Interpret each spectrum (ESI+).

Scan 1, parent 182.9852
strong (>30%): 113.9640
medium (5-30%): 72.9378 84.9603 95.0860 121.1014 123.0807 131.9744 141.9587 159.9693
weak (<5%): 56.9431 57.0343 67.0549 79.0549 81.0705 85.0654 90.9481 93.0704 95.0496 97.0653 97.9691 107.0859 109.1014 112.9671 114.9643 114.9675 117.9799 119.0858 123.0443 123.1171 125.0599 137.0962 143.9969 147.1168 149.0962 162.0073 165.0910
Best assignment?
Likely inorganic or metal-containing ion. Retention 155 s.

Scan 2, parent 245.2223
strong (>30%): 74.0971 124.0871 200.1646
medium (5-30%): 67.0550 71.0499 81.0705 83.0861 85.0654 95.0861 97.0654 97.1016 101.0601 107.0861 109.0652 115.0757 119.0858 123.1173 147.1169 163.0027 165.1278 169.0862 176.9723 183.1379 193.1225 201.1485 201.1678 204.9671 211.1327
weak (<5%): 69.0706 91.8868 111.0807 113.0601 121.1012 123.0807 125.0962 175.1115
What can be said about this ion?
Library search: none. Formula: undetermined. Losses from the precursor: C2H7N to 200.1646. Low-mass fragments fit 115.0757 C6H11O2+, 101.0601 C5H9O2+, 97.1016 C7H13+, 85.0654 C5H9O+, 83.0861 C6H11+, 74.0971 C4H12N+, 71.0499 C4H7O+. Retention 156 s.

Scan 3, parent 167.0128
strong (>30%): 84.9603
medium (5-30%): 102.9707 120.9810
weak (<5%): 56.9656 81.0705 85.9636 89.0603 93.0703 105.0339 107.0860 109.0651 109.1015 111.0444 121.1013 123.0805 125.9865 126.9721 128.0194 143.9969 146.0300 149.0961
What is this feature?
Likely inorganic or metal-containing ion. Retention 160 s.

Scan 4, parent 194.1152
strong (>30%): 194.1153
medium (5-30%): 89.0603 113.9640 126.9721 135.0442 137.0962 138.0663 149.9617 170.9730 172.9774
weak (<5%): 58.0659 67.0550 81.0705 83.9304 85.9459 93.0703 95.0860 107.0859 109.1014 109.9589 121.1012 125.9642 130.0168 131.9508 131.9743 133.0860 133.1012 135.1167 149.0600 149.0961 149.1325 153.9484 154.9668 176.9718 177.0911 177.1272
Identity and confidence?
Likely inorganic or metal-containing ion. A better scan would help confirm this. Retention 160 s.

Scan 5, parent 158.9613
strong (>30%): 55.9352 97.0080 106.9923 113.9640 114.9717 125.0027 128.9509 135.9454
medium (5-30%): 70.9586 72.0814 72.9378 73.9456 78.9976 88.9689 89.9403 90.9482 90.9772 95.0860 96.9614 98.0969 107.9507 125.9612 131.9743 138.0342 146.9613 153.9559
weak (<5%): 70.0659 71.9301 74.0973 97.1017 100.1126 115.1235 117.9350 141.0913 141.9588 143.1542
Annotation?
Likely inorganic or metal-containing ion. Retention 162 s.

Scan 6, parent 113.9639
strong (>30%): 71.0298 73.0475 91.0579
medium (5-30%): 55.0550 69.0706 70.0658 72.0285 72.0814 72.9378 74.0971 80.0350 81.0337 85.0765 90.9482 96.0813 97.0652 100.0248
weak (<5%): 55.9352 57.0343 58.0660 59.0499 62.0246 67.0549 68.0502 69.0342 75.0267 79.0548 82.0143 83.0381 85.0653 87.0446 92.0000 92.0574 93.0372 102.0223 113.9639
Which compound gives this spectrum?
Likely iron adduct ion: FeC2H4NO+. A better scan would help confirm this. Retention 162 s.

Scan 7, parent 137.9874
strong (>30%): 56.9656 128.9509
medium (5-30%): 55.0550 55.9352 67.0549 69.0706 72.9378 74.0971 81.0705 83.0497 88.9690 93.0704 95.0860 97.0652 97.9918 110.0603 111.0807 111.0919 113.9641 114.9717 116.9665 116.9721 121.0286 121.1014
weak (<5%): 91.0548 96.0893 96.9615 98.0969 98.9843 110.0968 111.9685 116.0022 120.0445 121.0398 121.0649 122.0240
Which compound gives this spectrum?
Likely inorganic or metal-containing ion. A better scan would help confirm this. Retention 162 s.

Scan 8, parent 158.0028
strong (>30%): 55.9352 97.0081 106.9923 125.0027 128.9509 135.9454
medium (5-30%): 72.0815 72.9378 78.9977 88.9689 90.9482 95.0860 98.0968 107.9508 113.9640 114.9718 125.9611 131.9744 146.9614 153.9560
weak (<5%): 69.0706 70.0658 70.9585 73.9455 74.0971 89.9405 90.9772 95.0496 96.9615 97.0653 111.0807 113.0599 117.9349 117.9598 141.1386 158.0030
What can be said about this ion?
Likely iron adduct ion: FeC5H10O2+. A better scan would help confirm this. Retention 162 s.

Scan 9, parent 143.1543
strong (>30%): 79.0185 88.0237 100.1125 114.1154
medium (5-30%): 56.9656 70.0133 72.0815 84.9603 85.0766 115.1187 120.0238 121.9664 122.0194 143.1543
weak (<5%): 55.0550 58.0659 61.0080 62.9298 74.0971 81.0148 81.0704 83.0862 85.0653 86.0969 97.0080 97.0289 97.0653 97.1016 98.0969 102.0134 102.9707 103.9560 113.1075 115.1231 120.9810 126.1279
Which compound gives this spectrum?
Ion C8H19N2+, likely [M+H]+ of C8H18N2; structure open. Much of the strong signal is not assigned to this ion. Retention 164 s.

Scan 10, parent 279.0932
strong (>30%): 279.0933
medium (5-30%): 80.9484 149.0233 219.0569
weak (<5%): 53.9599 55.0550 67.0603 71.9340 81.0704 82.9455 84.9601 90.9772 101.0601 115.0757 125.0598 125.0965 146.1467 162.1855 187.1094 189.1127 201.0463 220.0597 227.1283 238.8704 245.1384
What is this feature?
Composition C18H16OP+; not identified further. Retention 164 s.

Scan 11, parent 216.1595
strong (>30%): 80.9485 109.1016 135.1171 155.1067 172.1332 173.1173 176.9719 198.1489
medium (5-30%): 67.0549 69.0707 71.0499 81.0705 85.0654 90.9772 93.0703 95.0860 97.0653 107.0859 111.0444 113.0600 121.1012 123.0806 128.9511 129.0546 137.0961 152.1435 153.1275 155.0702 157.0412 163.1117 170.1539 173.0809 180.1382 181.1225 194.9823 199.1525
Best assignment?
Ion C11H22NO3+, likely [M+H]+ of C11H21NO3; structure open. Retention 166 s.
Peaks:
- 67.0549: C5H7+
- 69.0707: C5H9+
- 71.0499: C4H7O+
- 81.0705: C6H9+
- 85.0654: C5H9O+
- 93.0703: C7H9+
- 95.0860: C7H11+
- 97.0653: C6H9O+
- 107.0859: C8H11+
- 109.1016: C8H13+
- 111.0444: C6H7O2+
- 113.0600: C6H9O2+
- 123.0806: C8H11O+ (loss of C3H11NO2)
- 129.0546: C6H9O3+ (loss of C5H13N)
- 135.1171: C10H15+ (loss of CH7NO3)
- 137.0961: C9H13O+ (loss of C2H9NO2)
- 152.1435: C10H18N+ (loss of CH2O2 + H2O)
- 153.1275: C10H17O+ (loss of CH5NO2)
- 155.1067: C9H15O2+ (loss of C2H7NO)
- 163.1117: C11H15O+ (loss of 2 H2O + NH3)
- 170.1539: C10H20NO+ (loss of CH2O2)
- 172.1332: C9H18NO2+ (loss of C2H4O)
- 173.1173: C9H17O3+ (loss of C2H5N)
- 180.1382: C11H18NO+ (loss of 2 H2O)
- 181.1225: C11H17O2+ (loss of H2O + NH3)
- 198.1489: C11H20NO2+ (loss of H2O)

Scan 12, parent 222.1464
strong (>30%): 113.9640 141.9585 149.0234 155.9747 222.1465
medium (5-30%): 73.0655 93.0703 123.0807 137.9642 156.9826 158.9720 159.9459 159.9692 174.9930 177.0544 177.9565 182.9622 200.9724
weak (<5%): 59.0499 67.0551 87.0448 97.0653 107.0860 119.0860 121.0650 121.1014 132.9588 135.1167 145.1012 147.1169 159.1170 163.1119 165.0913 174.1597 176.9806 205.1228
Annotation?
Composition C11H21NNaO2+; not identified further. This ion alone may not settle the call. Much of the strong signal is not assigned to this ion. Retention 166 s.

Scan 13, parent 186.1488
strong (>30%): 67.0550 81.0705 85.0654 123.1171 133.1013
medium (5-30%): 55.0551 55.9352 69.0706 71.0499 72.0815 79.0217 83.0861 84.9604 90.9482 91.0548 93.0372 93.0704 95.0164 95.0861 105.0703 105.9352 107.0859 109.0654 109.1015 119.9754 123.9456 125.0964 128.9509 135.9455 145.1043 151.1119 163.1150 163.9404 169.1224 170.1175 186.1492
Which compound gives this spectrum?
Ion C10H20NO2+, likely [M+NH4]+ of C10H16O2; structure open. Retention 168 s.
Peaks:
- 55.0551: C4H7+
- 67.0550: C5H7+
- 69.0706: C5H9+
- 71.0499: C4H7O+
- 81.0705: C6H9+
- 83.0861: C6H11+
- 85.0654: C5H9O+
- 91.0548: C7H7+ (loss of C3H13NO2)
- 93.0704: C7H9+ (loss of C3H11NO2)
- 95.0861: C7H11+ (loss of C3H9NO2)
- 105.0703: C8H9+ (loss of C2H11NO2)
- 107.0859: C8H11+ (loss of C2H9NO2)
- 109.0654: C7H9O+ (loss of C3H11NO)
- 109.1015: C8H13+ (loss of C2H7NO2)
- 123.1171: C9H15+ (loss of CH5NO2)
- 125.0964: C8H13O+ (loss of C2H7NO)
- 133.1013: C10H13+ (loss of 2 H2O + NH3)
- 151.1119: C10H15O+ (loss of H2O + NH3)
- 169.1224: C10H17O2+ (loss of NH3)
- 170.1175: C9H16NO2+ (loss of CH4)
- 186.1492: precursor

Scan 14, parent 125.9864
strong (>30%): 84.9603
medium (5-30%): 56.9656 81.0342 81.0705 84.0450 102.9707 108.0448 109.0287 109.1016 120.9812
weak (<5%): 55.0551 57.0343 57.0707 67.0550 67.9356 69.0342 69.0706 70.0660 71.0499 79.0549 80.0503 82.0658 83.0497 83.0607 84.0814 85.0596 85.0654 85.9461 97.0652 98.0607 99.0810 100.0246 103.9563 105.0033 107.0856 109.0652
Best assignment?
Likely calcium adduct ion: CaC3H4NO2+. Retention 170 s.

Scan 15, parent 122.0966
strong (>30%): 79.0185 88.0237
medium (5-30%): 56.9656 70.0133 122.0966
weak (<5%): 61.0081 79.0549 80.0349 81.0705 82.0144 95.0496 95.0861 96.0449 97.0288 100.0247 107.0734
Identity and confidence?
Tentative composition C8H12N+. The call may need more than this one scan. Much of the strong signal is not assigned to this ion. Retention 172 s.

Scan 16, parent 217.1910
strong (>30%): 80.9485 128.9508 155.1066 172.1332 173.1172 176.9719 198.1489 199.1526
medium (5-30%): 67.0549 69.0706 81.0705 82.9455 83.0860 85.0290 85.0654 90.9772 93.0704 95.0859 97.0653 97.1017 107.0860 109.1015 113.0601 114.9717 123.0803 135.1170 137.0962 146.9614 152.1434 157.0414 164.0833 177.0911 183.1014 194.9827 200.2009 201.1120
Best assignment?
Tentative composition C11H25N2O2+. This ion alone may not settle the call. Much of the strong signal is not assigned to this ion. Retention 172 s.

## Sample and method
Instrument: Q Exactive
Study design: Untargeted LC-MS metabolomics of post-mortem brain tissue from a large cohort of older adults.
Run type: blank
Project: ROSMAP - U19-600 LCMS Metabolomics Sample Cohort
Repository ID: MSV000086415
